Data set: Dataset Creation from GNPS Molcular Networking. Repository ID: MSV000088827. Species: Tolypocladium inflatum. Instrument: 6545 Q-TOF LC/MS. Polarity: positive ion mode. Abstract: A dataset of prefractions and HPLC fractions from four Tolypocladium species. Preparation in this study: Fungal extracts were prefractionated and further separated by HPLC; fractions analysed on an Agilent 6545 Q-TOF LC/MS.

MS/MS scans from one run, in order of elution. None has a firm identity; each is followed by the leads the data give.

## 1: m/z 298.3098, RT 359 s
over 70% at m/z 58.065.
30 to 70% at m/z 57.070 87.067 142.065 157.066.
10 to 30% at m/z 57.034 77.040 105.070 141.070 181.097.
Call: The ion is C19H40NO+.

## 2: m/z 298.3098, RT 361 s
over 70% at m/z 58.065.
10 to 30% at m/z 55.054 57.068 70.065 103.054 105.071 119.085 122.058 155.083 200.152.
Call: Ion C19H40NO+, likely [M+H]+ of C19H39NO; structure open.
Chance of each structure for C19H39NO [M+H]+: Tridemorph, CCCCCCCCCCCCCN1CC(C)OC(C)C1 (11%); other (89%)
Peaks: 55.054: C4H7+; 58.065: C3H8N+; 70.065: C4H8N+

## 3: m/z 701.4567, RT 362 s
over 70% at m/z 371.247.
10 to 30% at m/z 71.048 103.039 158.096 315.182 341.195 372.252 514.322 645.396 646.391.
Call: Mass differences fit C4H8 to 645.396. Low-mass fragments fit 158.096 C11H12N+, 103.039 C4H7O3+.

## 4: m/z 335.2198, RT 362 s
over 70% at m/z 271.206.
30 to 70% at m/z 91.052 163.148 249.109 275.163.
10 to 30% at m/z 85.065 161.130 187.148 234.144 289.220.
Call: Ion C20H31O4+, likely [M+H]+ of C20H30O4; structure open.

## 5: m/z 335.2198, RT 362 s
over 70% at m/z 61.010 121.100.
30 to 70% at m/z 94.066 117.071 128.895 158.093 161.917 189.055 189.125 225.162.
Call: The ion is C20H31O4+. This scan alone may not settle the call. Much of the strong signal is not assigned to this ion.

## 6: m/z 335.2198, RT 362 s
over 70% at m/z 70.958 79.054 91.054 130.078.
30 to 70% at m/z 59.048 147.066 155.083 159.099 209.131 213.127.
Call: The ion is C20H31O4+. This scan alone may not settle the call.

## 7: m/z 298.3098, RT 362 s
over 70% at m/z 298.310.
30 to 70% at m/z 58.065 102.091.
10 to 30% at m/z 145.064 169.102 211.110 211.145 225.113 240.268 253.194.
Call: Ion C19H40NO+, likely [M+H]+ of C19H39NO; structure open.

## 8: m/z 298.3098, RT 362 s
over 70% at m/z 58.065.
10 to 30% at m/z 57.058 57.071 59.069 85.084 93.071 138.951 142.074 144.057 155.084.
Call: Ion C19H40NO+, likely [M+H]+ of C19H39NO; structure open.

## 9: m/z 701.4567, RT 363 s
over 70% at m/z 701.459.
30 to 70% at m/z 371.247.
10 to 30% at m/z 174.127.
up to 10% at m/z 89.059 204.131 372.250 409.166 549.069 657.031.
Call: Low-mass fragments fit 174.127 C12H16N+. Candidate ion formulas, none certain: C43H59F2N4O2+ (69% of fragment height).

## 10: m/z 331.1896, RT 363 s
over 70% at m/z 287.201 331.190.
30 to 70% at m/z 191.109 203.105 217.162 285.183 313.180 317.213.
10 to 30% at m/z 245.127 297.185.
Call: Ion C20H27O4+, likely [M+H]+ of C20H26O4; structure open.

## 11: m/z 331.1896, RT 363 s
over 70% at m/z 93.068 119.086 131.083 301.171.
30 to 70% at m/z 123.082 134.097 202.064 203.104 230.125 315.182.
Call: Ion C20H27O4+, likely [M+H]+ of C20H26O4; structure open. Much of the strong signal is not assigned to this ion.

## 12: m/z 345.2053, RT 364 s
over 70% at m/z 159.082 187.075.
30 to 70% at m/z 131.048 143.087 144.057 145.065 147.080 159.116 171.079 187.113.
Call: The ion is C21H29O4+.

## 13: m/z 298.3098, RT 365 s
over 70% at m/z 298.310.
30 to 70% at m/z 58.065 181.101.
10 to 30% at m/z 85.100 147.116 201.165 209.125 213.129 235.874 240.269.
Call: The ion is C19H40NO+.

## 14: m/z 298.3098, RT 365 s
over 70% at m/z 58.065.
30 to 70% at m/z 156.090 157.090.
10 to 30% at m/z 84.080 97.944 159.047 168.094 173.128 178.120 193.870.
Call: Ion C19H40NO+, likely [M+H]+ of C19H39NO; structure open. Much of the strong signal is not assigned to this ion.

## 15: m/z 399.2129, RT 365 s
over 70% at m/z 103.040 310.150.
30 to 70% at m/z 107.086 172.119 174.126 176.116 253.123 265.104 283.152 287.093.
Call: Low-mass fragments fit 172.119 C6H14N5O+, 107.086 C8H11+, 103.040 C4H7O3+.

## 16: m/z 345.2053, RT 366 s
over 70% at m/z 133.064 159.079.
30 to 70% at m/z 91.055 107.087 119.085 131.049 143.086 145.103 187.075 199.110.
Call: The ion is C21H29O4+.

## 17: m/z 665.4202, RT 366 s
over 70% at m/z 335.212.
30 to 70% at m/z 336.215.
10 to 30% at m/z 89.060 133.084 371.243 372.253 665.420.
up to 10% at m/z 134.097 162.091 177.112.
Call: Low-mass fragments fit 134.097 C9H12N+, 89.060 C4H9O2+.

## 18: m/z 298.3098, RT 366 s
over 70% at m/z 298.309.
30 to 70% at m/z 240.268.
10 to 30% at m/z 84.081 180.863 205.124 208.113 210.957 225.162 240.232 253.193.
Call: Low-mass fragments fit 84.081 C5H10N+.

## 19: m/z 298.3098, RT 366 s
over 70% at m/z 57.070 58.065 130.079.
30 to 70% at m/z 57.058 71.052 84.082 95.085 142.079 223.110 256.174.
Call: Ion C19H40NO+, likely [M+H]+ of C19H39NO; structure open. Much of the strong signal is not assigned to this ion.

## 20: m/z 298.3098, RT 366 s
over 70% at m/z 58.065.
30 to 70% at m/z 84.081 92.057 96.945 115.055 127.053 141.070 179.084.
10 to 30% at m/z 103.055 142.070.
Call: Ion C19H40NO+, likely [M+H]+ of C19H39NO; structure open.

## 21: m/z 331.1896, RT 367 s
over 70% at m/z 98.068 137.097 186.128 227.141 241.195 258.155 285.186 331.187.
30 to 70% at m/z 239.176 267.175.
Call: Mass differences fit CH2O2 to 285.186, CH2O2 + H2O to 267.175. Low-mass fragments fit 137.097 C9H13O+.

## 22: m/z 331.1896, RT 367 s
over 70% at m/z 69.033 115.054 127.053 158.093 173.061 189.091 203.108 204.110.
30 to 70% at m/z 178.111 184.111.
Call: The ion is C20H27O4+.

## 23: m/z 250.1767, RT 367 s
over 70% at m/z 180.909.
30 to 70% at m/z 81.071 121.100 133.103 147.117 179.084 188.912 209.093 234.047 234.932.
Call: No annotation.

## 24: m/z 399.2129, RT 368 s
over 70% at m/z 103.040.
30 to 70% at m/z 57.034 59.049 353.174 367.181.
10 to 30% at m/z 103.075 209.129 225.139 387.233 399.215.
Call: Low-mass fragments fit 103.075 C5H11O2+, 103.040 C4H7O3+, 59.049 C3H7O+, 57.034 C3H5O+.

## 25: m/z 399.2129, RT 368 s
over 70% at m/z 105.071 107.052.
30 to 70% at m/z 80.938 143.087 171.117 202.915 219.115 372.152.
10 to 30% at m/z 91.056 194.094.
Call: Low-mass fragments fit 171.117 C13H15+, 105.071 C8H9+.

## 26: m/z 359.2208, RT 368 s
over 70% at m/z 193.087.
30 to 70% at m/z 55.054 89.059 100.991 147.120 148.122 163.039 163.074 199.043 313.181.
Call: Ion C22H31O4+, likely [M+H]+ of C22H30O4; structure open. Much of the strong signal is not assigned to this ion.

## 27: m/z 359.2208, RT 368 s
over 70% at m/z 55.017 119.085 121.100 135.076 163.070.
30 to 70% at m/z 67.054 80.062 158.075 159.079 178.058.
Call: Best ion formula, uncertain: C22H31O4+.

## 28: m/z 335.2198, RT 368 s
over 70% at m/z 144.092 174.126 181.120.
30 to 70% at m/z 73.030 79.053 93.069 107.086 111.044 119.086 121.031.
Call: Best ion formula, uncertain: C20H31O4+. This scan alone may not settle the call.

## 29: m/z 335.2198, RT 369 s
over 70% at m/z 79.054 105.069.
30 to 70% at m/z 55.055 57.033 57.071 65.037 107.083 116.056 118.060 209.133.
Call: Best ion formula, uncertain: C20H31O4+.

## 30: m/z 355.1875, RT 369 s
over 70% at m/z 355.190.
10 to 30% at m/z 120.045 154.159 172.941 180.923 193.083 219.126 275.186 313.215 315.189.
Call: The ion is C20H28NaO4+. This ion alone may not settle the call.

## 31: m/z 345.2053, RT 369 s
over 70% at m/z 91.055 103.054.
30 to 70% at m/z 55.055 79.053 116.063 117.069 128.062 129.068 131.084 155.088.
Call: Best ion formula, uncertain: C21H29O4+.

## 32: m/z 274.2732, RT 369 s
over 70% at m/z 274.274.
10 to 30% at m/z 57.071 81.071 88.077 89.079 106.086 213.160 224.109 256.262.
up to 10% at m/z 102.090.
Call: [M+H]+ of C16H35NO2; a weak lead is Lauryldiethanolamine, CCCCCCCCCCCCN(CCO)CCO or something close to it.

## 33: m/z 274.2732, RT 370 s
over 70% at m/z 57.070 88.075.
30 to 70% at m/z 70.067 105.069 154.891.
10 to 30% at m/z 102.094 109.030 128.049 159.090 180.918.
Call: The ion is C16H36NO2+.

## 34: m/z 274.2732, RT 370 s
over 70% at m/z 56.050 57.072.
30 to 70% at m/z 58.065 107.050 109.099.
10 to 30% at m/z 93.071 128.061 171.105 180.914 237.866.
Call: Best ion formula, uncertain: C16H36NO2+.
